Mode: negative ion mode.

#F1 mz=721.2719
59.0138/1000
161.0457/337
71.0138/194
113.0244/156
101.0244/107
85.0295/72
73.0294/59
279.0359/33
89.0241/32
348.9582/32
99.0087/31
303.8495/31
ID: Ion formula probably C35H45O16-. Energy setting: 27.5.
Fragment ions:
  59.0138 C2H3O2-
  71.0138 C3H3O2-
  73.0294 C3H5O2-
  85.0295 C4H5O2-
  101.0244 C4H5O3-
  113.0244 C5H5O3-
  161.0457 C6H9O5-

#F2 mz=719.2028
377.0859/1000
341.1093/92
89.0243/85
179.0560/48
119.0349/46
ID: Small ions: 89.0243 C3H5O3-. Tentative formulas, best first: C43H31N2O9- 0.29. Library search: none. Energy setting: 27.5.

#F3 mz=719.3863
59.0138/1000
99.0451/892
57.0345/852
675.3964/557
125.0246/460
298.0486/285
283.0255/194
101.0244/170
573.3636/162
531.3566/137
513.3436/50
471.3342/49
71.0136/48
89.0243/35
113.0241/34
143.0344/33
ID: Ion formula probably C35H59O15-. Energy setting: 27.5.
Fragment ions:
  57.0345 C3H5O-
  59.0138 C2H3O2-
  71.0136 C3H3O2-
  99.0451 C5H7O2-
  101.0244 C4H5O3-
  125.0246 C6H5O3-
  298.0486 C16H10O6-•
  471.3342 C26H47O7-
  513.3436 C28H49O8-
  531.3566 C28H51O9-
  573.3636 C30H53O10-
  675.3964 C34H59O13-

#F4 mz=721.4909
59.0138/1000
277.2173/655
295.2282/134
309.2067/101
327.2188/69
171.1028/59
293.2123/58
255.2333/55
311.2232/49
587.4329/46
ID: Tentative formulas, best first: C41H69O10- 0.60; C40H70N2O7P- 0.11; C42H65N4O6- 0.09. The first would be C41H70O10 as [M-H]-. Assuming C41H69O10-: fragment formulas: 587.4329 C36H59O6-, 327.2188 C18H31O5-, 311.2232 C18H31O4-, 309.2067 C18H29O4-, 295.2282 C18H31O3-, 293.2123 C18H29O3-, 277.2173 C18H29O2-, 255.2333 C16H31O2-, 171.1028 C9H15O3-, 59.0138 C2H3O2-. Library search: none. Energy setting: 27.5.

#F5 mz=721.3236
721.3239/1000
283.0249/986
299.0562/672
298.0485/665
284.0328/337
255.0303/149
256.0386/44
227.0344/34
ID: Ion formula probably C40H49O12-. Energy setting: 27.5.
Fragment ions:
  284.0328 C15H8O6-•
  298.0485 C16H10O6-•
  299.0562 C16H11O6-
  721.3239 C40H49O12- (precursor)

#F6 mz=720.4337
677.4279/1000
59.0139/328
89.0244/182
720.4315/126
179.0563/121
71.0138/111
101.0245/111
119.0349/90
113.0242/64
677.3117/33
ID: Losses from the precursor: HNCO to 677.4279. Tentative formulas, best first: C39H62NO11- 0.61. The first would be C39H63NO11 as [M-H]-. Assuming C39H62NO11-: peaks explained: 677.4279 C38H61O10-, 179.0563 C6H11O6-, 119.0349 C4H7O4-, 113.0242 C5H5O3-, 101.0245 C4H5O3-, 89.0244 C3H5O3-, 71.0138 C3H3O2-, 59.0139 C2H3O2-. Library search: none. Energy setting: 27.5.

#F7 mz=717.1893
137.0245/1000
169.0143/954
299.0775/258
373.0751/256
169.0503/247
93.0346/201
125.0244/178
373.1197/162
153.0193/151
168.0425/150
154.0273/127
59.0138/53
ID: Ion formula probably C30H37O20-. Energy setting: 27.5.
Fragment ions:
  59.0138 C2H3O2-
  93.0346 C6H5O-
  125.0244 C6H5O3-
  137.0245 C7H5O3-
  153.0193 C7H5O4-
  154.0273 C7H6O4-•
  168.0425 C8H8O4-•
  169.0143 C7H5O5-
  169.0503 C8H9O4-
  299.0775 C13H15O8-

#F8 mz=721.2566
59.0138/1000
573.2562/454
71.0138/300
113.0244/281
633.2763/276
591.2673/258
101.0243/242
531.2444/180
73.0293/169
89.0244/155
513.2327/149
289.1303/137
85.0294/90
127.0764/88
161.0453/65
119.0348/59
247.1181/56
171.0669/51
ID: Small ions: 171.0669 C8H11O4-, 127.0764 C7H11O2-, 113.0244 C5H5O3-, 101.0243 C4H5O3-, 89.0244 C3H5O3-, 85.0294 C4H5O2-, 73.0293 C3H5O2-, 71.0138 C3H3O2-, 59.0138 C2H3O2-. Possible markers: 113.0244 (hexuronic acid or hexose fragment), 89.0244 (lactate). Tentative formulas, best first: C32H41N4O15- 0.09. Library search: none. Energy setting: 27.5.

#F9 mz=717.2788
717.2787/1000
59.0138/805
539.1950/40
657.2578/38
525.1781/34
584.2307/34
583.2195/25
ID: Small ions: 59.0138 C2H3O2-. Tentative formulas, best first: C37H41N4O11- 0.09. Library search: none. Energy setting: 27.5.

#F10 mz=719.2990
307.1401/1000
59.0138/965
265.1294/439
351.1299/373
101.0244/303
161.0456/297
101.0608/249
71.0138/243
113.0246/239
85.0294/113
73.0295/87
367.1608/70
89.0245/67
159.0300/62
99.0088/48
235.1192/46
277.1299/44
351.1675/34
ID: Small ions: 113.0246 C5H5O3-, 101.0608 C5H9O2-, 101.0244 C4H5O3-, 89.0245 C3H5O3-, 85.0294 C4H5O2-, 73.0295 C3H5O2-, 71.0138 C3H3O2-, 59.0138 C2H3O2-. Possible markers: 113.0246 (hexuronic acid or hexose fragment). Tentative formulas, best first: C29H51O20- 0.47; C40H48O10P- 0.33; C30H47N4O16- 0.19. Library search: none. Energy setting: 27.5.

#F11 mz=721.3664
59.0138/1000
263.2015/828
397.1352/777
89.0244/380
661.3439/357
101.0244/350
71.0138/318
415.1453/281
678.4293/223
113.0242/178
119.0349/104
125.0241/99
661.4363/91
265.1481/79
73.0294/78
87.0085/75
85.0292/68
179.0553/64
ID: Ion formula probably C34H57O16-. Energy setting: 27.5.
Fragment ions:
  59.0138 C2H3O2-
  71.0138 C3H3O2-
  73.0294 C3H5O2-
  85.0292 C4H5O2-
  87.0085 C3H3O3-
  89.0244 C3H5O3-
  101.0244 C4H5O3-
  113.0242 C5H5O3-
  119.0349 C4H7O4-
  125.0241 C6H5O3-
  263.2015 C17H27O2-
  397.1352 C15H25O12-
  415.1453 C15H27O13-
  661.3439 C32H53O14-

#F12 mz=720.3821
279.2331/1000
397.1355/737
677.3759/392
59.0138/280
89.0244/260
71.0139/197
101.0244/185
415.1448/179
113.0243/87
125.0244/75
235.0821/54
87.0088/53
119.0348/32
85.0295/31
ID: Losses from the precursor: HNCO to 677.3759. Small ions: 125.0244 C6H5O3-, 113.0243 C5H5O3-, 101.0244 C4H5O3-, 89.0244 C3H5O3-, 87.0088 C3H3O3-, 71.0139 C3H3O2-, 59.0138 C2H3O2-. Possible markers: 89.0244 (lactate). No formula scored well. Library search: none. Energy setting: 27.5.

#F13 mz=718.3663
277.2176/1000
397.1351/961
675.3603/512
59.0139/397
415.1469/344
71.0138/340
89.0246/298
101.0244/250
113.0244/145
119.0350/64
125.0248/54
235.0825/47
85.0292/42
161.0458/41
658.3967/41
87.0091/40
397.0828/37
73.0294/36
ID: Losses from the precursor: HNCO to 675.3603. Tentative formulas, best first: C34H56NO15- 0.86. Assuming C34H56NO15-: fragment formulas: 675.3603 C33H55O14-, 415.1469 C15H27O13-, 397.1351 C15H25O12-, 277.2176 C18H29O2-, 235.0825 C9H15O7-, 161.0458 C6H9O5-, 125.0248 C6H5O3-, 119.0350 C4H7O4-, 113.0244 C5H5O3-, 101.0244 C4H5O3-, 89.0246 C3H5O3-, 87.0091 C3H3O3-, 85.0292 C4H5O2-, 71.0138 C3H3O2-, 59.0139 C2H3O2-. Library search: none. Energy setting: 27.5.

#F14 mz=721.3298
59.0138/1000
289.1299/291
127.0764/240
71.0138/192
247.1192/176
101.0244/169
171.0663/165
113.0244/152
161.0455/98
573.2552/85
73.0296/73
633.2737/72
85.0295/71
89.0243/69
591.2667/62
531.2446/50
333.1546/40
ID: Ion formula probably C33H53O17-. Energy setting: 27.5.
Fragment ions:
  59.0138 C2H3O2-
  71.0138 C3H3O2-
  73.0296 C3H5O2-
  85.0295 C4H5O2-
  89.0243 C3H5O3-
  101.0244 C4H5O3-
  113.0244 C5H5O3-
  127.0764 C7H11O2-
  161.0455 C6H9O5-
  171.0663 C8H11O4-
  247.1192 C11H19O6-
  289.1299 C13H21O7-
  531.2446 C25H39O12-
  573.2552 C27H41O13-
  591.2667 C27H43O14-

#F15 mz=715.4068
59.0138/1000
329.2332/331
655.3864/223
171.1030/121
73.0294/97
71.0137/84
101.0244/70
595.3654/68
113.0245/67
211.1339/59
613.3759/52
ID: Ion formula probably C40H59O11-. Energy setting: 27.5.
Fragment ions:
  59.0138 C2H3O2-
  71.0137 C3H3O2-
  73.0294 C3H5O2-
  101.0244 C4H5O3-
  113.0245 C5H5O3-
  171.1030 C9H15O3-
  211.1339 C12H19O3-
  329.2332 C18H33O5-
  595.3654 C36H51O7-
  613.3759 C36H53O8-
  655.3864 C38H55O9-

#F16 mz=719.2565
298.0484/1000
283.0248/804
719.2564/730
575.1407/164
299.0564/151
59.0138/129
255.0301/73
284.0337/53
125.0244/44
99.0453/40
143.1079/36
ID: Ion formula probably C35H43O16-. Energy setting: 27.5.
Fragment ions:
  59.0138 C2H3O2-
  99.0453 C5H7O2-
  125.0244 C6H5O3-
  298.0484 C16H10O6-•
  299.0564 C16H11O6-
  575.1407 C27H27O14-
  719.2564 C35H43O16- (precursor)

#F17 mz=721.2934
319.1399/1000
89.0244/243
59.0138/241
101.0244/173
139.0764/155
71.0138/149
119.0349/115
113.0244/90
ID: Ion formula probably C32H49O18-. Energy setting: 27.5.
Fragment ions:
  59.0138 C2H3O2-
  71.0138 C3H3O2-
  89.0244 C3H5O3-
  101.0244 C4H5O3-
  113.0244 C5H5O3-
  119.0349 C4H7O4-
  139.0764 C8H11O2-
  319.1399 C14H23O8-

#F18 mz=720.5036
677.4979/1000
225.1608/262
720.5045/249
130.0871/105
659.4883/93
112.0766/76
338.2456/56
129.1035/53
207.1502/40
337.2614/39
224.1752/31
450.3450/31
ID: Losses from the precursor: HNCO to 677.4979. Small ions: 130.0871 C6H12NO2-, 129.1035 C6H13N2O-, 112.0766 C6H10NO-. No formula scored well. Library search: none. Energy setting: 27.5.

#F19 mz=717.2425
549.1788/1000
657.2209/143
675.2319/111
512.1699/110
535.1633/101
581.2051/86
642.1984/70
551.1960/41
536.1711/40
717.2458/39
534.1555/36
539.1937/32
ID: Losses from the precursor: C2H2O to 675.2319, C2H4O2 to 657.2209. No formula scored well. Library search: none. Energy setting: 27.5.

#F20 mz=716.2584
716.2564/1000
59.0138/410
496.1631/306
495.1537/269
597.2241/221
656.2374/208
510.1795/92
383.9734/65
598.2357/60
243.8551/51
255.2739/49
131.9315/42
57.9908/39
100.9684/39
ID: Losses from the precursor: C2H4O2 to 656.2374. Small ions: 59.0138 C2H3O2-. No formula scored well. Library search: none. Energy setting: 27.5.

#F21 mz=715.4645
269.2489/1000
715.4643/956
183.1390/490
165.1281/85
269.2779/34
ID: Tentative formulas, best first: C39H63N4O8- 0.14. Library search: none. Energy setting: 27.5.

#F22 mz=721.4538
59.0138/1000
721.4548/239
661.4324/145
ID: Ion formula probably C40H65O11-. Energy setting: 27.5.
Fragment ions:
  59.0138 C2H3O2-
  661.4324 C38H61O9-
  721.4548 C40H65O11- (precursor)

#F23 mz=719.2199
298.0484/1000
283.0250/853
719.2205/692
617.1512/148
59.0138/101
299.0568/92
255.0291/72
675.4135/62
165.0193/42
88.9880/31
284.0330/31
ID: C34H39O17-; most likely C34H40O17 as [M-H]-. No structure assigned. Energy setting: 27.5.
Fragment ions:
  59.0138 C2H3O2-
  165.0193 C8H5O4-
  298.0484 C16H10O6-•
  299.0568 C16H11O6-
  617.1512 C29H29O15-
  719.2205 C34H39O17- (precursor)

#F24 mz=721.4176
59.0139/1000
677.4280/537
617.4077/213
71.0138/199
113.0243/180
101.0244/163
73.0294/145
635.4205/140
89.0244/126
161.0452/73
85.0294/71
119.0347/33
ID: C39H61O12-; most likely C39H62O12 as [M-H]-. No structure assigned. Energy setting: 27.5.
Fragment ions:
  59.0139 C2H3O2-
  71.0138 C3H3O2-
  73.0294 C3H5O2-
  85.0294 C4H5O2-
  89.0244 C3H5O3-
  101.0244 C4H5O3-
  113.0243 C5H5O3-
  161.0452 C6H9O5-
  617.4077 C36H57O8-
  677.4280 C38H61O10-

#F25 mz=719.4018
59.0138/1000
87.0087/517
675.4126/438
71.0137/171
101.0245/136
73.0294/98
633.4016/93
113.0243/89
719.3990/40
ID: C39H59O12-; most likely C39H60O12 as [M-H]-. No structure assigned. Energy setting: 27.5.
Fragment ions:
  59.0138 C2H3O2-
  71.0137 C3H3O2-
  73.0294 C3H5O2-
  87.0087 C3H3O3-
  101.0245 C4H5O3-
  113.0243 C5H5O3-
  633.4016 C36H57O9-
  675.4126 C38H59O10-
  719.3990 C39H59O12- (precursor)

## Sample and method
Species named by the depositors: Astragalus membranaceus
Acquired on: Q Exactive
Project: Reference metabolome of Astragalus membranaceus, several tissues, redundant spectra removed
